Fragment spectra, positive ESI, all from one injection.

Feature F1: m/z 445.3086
427.3023 / 100.0 (C20H39N6O4+), 99.0904 / 46.8 (C5H11N2+), 409.2920 / 45.8 (C20H37N6O3+), 187.1074 / 28.1 (C8H15N2O3+), 116.0698 / 23.4 (C5H10NO2+), 445.3134 / 22.1 (C20H41N6O5+ (precursor)), 428.3051 / 21.7, 128.1065 / 20.8 (C7H14NO+), 367.2704 / 16.3 (C19H35N4O3+), 100.0745 / 14.9 (C5H10NO+)
142.0970 / 13.3 (C6H12N3O+), 215.1027 / 12.6, 212.1756 / 10.8 (C11H22N3O+), 141.1121 / 9.9 (C6H13N4+), 410.2951 / 9.8, 195.1487 / 9.4 (C11H19N2O+), 237.1705 / 8.0, 156.1017 / 7.8 (C8H14NO2+), 229.1543 / 7.0 (C11H21N2O3+), 269.1853 / 6.2
98.0824 / 5.0, 255.1803 / 4.5 (C12H23N4O2+), 368.2722 / 3.4, 97.0752 / 3.3, 188.1114 / 3.2, 201.1234 / 2.8, 254.1964 / 2.5, 124.0867 / 2.4
Annotation?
Best ion formula, uncertain: C20H41N6O5+. Another ion of the same compound would help confirm this. tR 284 s.

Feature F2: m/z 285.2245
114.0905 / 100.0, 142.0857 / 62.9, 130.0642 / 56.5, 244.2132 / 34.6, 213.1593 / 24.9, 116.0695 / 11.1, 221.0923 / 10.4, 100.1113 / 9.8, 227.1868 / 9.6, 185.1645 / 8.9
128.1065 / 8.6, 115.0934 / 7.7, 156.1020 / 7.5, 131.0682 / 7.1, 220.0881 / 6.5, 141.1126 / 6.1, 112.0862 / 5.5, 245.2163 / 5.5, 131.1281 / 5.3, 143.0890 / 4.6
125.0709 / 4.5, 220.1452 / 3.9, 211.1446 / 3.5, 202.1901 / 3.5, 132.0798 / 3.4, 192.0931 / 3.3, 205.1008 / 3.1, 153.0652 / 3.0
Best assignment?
By mass alone: 131.1281 C5H15N4+, 116.0695 C5H10NO2+, 100.1113 C6H14N+. No confident formula. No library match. tR 284 s.

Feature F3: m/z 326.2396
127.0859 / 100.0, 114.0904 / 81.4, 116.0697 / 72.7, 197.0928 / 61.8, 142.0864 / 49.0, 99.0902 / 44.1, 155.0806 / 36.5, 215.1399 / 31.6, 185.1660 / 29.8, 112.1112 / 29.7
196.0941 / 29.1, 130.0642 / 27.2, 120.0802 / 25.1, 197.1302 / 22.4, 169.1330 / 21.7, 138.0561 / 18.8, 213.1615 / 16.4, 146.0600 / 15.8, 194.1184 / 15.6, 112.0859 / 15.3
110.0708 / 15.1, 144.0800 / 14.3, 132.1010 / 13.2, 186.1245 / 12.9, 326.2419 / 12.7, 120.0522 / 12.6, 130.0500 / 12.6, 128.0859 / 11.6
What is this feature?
By mass alone: 116.0697 C5H10NO2+, 112.1112 C7H14N+, 99.0902 C5H11N2+. Formula candidates: C17H32N3O3+ (score 0.11, explains 92%). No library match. tR 308 s.

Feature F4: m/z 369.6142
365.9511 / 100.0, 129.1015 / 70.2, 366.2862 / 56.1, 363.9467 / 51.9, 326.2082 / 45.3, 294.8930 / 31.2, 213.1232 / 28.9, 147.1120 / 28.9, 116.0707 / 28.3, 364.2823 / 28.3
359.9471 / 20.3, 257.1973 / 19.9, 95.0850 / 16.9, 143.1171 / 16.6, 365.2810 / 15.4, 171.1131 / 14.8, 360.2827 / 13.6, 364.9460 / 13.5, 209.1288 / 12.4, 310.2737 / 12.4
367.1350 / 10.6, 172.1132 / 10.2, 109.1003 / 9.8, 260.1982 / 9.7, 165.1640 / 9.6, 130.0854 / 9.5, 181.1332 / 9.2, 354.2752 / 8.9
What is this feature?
By mass alone: 165.1640 C12H21+, 116.0707 C5H10NO2+. No confident formula. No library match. tR 354 s.

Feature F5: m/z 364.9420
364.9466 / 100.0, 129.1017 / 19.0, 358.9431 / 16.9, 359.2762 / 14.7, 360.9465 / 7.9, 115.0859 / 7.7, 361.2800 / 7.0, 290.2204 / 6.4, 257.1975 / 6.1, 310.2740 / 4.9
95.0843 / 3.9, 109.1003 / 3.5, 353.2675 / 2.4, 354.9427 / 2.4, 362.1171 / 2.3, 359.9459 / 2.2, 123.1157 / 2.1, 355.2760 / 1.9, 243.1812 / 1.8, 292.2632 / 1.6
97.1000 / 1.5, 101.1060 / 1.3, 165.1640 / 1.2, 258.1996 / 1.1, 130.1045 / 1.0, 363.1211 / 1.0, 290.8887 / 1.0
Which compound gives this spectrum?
By mass alone: 115.0859 C5H11N2O+, 101.1060 C5H13N2+, 97.1000 C7H13+. No confident formula. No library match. tR 355 s.

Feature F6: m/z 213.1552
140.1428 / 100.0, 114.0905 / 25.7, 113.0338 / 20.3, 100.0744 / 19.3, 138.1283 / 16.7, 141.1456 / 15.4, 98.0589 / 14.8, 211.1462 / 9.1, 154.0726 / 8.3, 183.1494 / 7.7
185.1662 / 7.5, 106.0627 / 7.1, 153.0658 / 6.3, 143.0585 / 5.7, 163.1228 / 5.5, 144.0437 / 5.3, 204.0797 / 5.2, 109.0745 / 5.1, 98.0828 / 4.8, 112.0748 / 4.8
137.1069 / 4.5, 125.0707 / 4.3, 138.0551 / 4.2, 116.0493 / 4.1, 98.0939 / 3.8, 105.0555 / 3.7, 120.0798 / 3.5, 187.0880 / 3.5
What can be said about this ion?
By mass alone: 140.1428 C9H18N+, 138.1283 C9H16N+. No confident formula. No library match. tR 302 s.

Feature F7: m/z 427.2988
427.3029 / 100.0 (C20H39N6O4+ (precursor)), 99.0905 / 86.3 (C5H11N2+), 409.2921 / 73.5 (C20H37N6O3+), 116.0701 / 49.8 (C5H10NO2+), 128.1065 / 40.9 (C7H14NO+), 211.1438 / 35.3 (C11H19N2O2+), 100.0745 / 31.2 (C5H10NO+), 142.0965 / 27.6 (C6H12N3O+), 183.1493 / 25.7 (C10H19N2O+), 367.2711 / 25.6 (C19H35N4O3+)
169.0977 / 21.6 (C8H13N2O2+), 195.1495 / 17.6 (C11H19N2O+), 213.1232 / 16.9 (C10H17N2O3+), 120.0798 / 16.4 (C8H10N+), 212.1754 / 16.1 (C11H22N3O+), 156.1018 / 14.9 (C8H14NO2+), 141.1095 / 14.7, 410.2945 / 14.5, 169.1334 / 11.5 (C9H17N2O+), 237.1722 / 10.2 (C12H21N4O+)
197.1286 / 9.9 (C10H17N2O2+), 98.0829 / 9.6, 269.1862 / 8.3, 167.1535 / 7.3 (C10H19N2+), 310.2125 / 6.8 (C16H28N3O3+), 100.0942 / 5.8, 212.1464 / 5.6, 254.1977 / 5.5 (C12H24N5O+)
Which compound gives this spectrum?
Tentatively leupeptin, CC(=O)NC(CC(C)C)C(=O)NC(CC(C)C)C(=O)NC(C=O)CCCNC(=N)N or a related isomer (C20H38N6O4, [M+H]+). Likely class: Carboxylic acids and derivatives. tR 299 s.

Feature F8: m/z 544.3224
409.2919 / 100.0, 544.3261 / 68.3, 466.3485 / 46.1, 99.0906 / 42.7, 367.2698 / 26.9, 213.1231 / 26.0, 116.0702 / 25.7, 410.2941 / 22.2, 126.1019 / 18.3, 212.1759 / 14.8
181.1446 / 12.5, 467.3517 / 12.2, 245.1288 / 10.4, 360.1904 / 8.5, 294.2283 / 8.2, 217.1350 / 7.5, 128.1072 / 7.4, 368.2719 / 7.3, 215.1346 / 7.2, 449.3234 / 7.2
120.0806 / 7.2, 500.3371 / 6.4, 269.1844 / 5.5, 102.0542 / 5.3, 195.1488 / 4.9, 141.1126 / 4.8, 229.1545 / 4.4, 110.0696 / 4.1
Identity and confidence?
By mass alone: 116.0702 C5H10NO2+, 102.0542 C4H8NO2+, 99.0906 C5H11N2+. No confident formula. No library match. tR 285 s.

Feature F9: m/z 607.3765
213.1232 / 100.0 (C10H17N2O3+), 296.1968 / 57.6, 197.1282 / 56.7 (C10H17N2O2+), 395.2651 / 32.5, 169.1335 / 25.4 (C9H17N2O+), 607.3806 / 12.6 (C30H51N6O7+ (precursor)), 214.1265 / 9.6, 229.0972 / 8.5, 297.2000 / 8.3, 367.2703 / 7.8
116.0698 / 6.5 (C5H10NO2+), 396.2686 / 6.4, 198.1316 / 5.2, 184.0754 / 4.0, 312.1915 / 3.9, 170.1369 / 2.3, 492.3177 / 2.3
Best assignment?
Tentatively CC(C)C(NC(=O)C1CCCN1)C(=O)NC(C(=O)NC(C(=O)N1CCCC1C(=O)N1CCCC1C(=O)O)C(C)C)C(C)C or a related isomer (C30H50N6O7, [M+H]+). Likely class: Polypeptides. tR 283 s.
Structure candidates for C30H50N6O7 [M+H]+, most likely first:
CC(C)C(NC(=O)C1CCCN1)C(=O)NC(C(=O)NC(C(=O)N1CCCC1C(=O)N1CCCC1C(=O)O)C(C)C)C(C)C: 0.65
CC(C)C(N)C(=O)N1CCCC1C(=O)NC(C(=O)NC(C(=O)N1CCCC1C(=O)N1CCCC1C(=O)O)C(C)C)C(C)C (in silico): 0.04
other: 0.31

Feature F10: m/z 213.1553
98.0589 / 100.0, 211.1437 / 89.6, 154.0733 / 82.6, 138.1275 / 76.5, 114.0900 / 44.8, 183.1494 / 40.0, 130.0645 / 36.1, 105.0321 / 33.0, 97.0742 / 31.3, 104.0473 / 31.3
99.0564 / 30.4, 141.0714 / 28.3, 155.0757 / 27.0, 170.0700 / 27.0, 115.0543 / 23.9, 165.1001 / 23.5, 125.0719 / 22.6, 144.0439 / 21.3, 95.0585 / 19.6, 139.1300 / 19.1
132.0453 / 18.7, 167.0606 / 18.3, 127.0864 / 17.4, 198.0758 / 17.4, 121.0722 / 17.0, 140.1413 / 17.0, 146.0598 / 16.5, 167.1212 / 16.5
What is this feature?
By mass alone: 140.1413 C9H18N+, 138.1275 C9H16N+. No confident formula. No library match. tR 323 s.

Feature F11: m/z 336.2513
144.0442 / 100.0 (C9H6NO+), 120.0798 / 94.9 (C8H10N+), 114.0899 / 68.1 (C6H12NO+), 100.1104 / 64.7 (C6H14N+), 143.0267 / 46.4, 189.0326 / 44.0, 118.0643 / 40.1 (C8H8N+), 130.0643 / 37.0 (C9H8N+), 124.1104 / 23.7 (C8H14N+), 146.0589 / 23.2 (C9H8NO+)
116.0689 / 22.7 (C5H10NO2+), 193.1339 / 22.2, 128.1064 / 22.0 (C7H14NO+), 316.0752 / 20.8, 333.1811 / 19.3, 95.0607 / 18.6, 119.0685 / 18.1, 181.0979 / 17.6 (C14H13+), 134.9554 / 17.4, 107.0471 / 16.4 (C7H7O+)
144.1031 / 15.9, 193.0971 / 15.7, 110.0719 / 15.5, 134.0285 / 14.7, 160.0220 / 14.5, 169.0748 / 14.5, 207.1118 / 14.5, 132.0811 / 14.2 (C9H10N+)
Which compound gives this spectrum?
Best ion formula, uncertain: C20H34NO3+. tR 336 s.
Structure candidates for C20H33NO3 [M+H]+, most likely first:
Oxeladin, CCN(CC)CCOCCOC(=O)C(CC)(CC)c1ccccc1: 0.35
3-amino-5-decyl-2-(2-methoxyethyl)benzoic acid, CCCCCCCCCCc1cc(N)c(CCOC)c(C(=O)O)c1: 0.04
other: 0.61

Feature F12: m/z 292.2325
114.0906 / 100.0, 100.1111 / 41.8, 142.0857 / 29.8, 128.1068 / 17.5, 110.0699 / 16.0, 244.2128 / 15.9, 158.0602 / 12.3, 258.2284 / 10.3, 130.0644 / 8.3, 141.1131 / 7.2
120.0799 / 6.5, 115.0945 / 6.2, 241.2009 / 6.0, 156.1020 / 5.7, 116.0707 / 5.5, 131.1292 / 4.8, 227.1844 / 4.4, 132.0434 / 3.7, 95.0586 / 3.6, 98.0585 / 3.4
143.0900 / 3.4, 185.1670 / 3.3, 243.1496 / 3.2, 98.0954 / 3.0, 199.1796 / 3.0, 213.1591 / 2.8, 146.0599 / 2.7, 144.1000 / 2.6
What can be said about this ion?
By mass alone: 100.1111 C6H14N+. No confident formula. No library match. tR 300 s.

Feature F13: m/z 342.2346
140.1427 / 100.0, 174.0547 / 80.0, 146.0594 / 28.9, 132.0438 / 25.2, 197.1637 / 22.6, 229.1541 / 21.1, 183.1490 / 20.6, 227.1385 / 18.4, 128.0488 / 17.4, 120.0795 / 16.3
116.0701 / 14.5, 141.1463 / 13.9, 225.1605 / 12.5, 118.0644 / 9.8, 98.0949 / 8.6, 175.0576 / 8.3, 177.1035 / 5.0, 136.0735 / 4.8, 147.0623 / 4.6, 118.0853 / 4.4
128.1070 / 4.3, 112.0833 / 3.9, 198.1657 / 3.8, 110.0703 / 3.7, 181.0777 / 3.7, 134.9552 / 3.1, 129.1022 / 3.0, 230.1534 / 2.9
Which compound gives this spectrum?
By mass alone: 140.1427 C9H18N+, 116.0701 C5H10NO2+, 98.0949 C6H12N+. No confident formula. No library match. tR 299 s.

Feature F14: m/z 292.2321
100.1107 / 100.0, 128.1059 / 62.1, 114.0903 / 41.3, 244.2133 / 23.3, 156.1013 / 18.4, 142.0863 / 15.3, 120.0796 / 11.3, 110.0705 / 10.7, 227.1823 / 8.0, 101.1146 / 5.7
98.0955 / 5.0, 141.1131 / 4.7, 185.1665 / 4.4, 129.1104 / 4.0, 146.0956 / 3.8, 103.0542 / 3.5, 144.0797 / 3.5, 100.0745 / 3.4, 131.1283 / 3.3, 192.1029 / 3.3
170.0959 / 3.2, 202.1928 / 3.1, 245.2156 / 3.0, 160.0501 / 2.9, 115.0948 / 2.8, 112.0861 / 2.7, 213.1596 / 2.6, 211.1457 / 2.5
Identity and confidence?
By mass alone: 100.1107 C6H14N+. No confident formula. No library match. tR 291 s.

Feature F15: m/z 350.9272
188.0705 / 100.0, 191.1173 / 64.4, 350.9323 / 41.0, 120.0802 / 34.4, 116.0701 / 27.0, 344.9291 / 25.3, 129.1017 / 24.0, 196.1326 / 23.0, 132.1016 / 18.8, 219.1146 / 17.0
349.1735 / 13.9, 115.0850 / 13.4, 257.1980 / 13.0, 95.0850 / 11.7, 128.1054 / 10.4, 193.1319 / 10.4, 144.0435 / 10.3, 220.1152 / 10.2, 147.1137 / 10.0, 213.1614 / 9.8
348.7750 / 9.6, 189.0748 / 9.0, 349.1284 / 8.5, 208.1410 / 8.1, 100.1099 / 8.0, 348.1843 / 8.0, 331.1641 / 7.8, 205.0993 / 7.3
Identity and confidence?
By mass alone: 116.0701 C5H10NO2+, 115.0850 C5H11N2O+, 100.1099 C6H14N+. No confident formula. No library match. tR 358 s.

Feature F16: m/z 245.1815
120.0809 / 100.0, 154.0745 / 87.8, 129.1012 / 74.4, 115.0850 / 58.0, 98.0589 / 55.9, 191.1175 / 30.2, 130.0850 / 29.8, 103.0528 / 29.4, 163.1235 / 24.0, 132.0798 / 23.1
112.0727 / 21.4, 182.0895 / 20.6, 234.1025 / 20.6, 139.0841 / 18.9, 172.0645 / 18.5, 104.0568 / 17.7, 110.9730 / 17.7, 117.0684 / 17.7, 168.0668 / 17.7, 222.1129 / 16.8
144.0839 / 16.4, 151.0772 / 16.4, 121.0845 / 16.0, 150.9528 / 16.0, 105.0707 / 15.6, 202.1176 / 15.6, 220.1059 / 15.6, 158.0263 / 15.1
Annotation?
By mass alone: 115.0850 C5H11N2O+. Formula candidates: C12H25N2O3+ (score 0.10, explains 56%). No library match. tR 354 s.

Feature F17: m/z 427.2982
427.3029 / 100.0 (C20H39N6O4+ (precursor)), 99.0905 / 81.0 (C5H11N2+), 409.2921 / 67.2 (C20H37N6O3+), 128.1062 / 39.2 (C7H14NO+), 120.0798 / 35.7 (C8H10N+), 100.0750 / 30.2 (C5H10NO+), 116.0699 / 30.0 (C5H10NO2+), 367.2698 / 27.5 (C19H35N4O3+), 142.0970 / 26.5 (C6H12N3O+), 169.0974 / 23.4 (C8H13N2O2+)
212.1755 / 20.9 (C11H22N3O+), 136.0753 / 20.0 (C8H10NO+), 410.2945 / 15.6, 195.1494 / 15.3 (C11H19N2O+), 156.1020 / 14.9 (C8H14NO2+), 213.1234 / 14.5 (C10H17N2O3+), 237.1718 / 12.5 (C12H21N4O+), 141.1093 / 11.7, 98.0826 / 11.3, 167.1547 / 8.1 (C10H19N2+)
283.1445 / 7.6, 97.0748 / 6.8 (C5H9N2+), 245.1294 / 6.4, 368.2747 / 6.4, 269.1855 / 6.2, 170.0606 / 6.1 (C11H8NO+), 124.0872 / 5.0 (C6H10N3+), 197.1284 / 4.9 (C10H17N2O2+)
What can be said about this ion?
Tentatively leupeptin, CC(=O)NC(CC(C)C)C(=O)NC(CC(C)C)C(=O)NC(C=O)CCCNC(=N)N or a related isomer (C20H38N6O4, [M+H]+). Likely class: Carboxylic acids and derivatives. tR 294 s.
Structure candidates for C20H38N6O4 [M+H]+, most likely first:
leupeptin, CC(=O)NC(CC(C)C)C(=O)NC(CC(C)C)C(=O)NC(C=O)CCCNC(=N)N: 0.15
CCC(C)C(NC(=O)C(CC(C)C)NC(C)=O)C(=O)NC1CCCN(C(=N)N)C1O: 0.04
other: 0.81

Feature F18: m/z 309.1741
196.0943 / 100.0, 309.1777 / 47.6 (C14H26N2NaO4+ (precursor)), 244.1133 / 20.2, 173.1273 / 10.8, 129.1018 / 8.9, 120.0799 / 8.0 (C8H10N+), 154.0823 / 7.7 (C6H13NNaO2+), 197.0977 / 7.6, 265.1440 / 7.0, 130.0652 / 5.2 (C9H8N+)
174.0545 / 5.2, 230.0957 / 5.1, 154.0623 / 5.1, 103.0530 / 4.4, 234.1276 / 4.3, 110.0711 / 4.2, 98.0946 / 3.7, 96.0789 / 3.6, 144.0434 / 3.5, 109.1015 / 3.4
178.0767 / 3.4, 101.0705 / 3.0, 118.0644 / 3.0, 266.1468 / 3.0, 175.0614 / 2.7, 114.0904 / 2.6, 164.0674 / 2.5, 110.0957 / 2.4
Which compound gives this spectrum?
C14H26N2NaO4+; most likely C14H26N2O4 as [M+Na]+. No structure assigned. A better scan would help confirm this. tR 345 s.

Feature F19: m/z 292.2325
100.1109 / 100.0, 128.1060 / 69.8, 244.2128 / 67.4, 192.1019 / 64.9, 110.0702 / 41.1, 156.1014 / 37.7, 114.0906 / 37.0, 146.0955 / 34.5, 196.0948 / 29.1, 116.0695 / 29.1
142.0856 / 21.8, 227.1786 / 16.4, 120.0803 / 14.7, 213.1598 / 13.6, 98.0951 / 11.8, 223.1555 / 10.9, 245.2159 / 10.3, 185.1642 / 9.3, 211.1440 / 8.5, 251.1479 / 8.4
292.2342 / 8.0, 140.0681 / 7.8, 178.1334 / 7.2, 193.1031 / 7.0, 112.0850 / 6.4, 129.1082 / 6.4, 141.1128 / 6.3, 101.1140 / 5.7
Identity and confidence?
By mass alone: 100.1109 C6H14N+, 98.0951 C6H12N+. No confident formula. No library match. tR 294 s.

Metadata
Organism or sample type: Photorhabdus or Xenorhabdus
Acquired on: impact
Preparation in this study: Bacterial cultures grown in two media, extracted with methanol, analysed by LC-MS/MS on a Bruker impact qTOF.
Material: bacterial culture extract
Method: Bruker impact qTOF LC-MS/MS
Extract: methanol
Project: PhotoXeno Thai screen
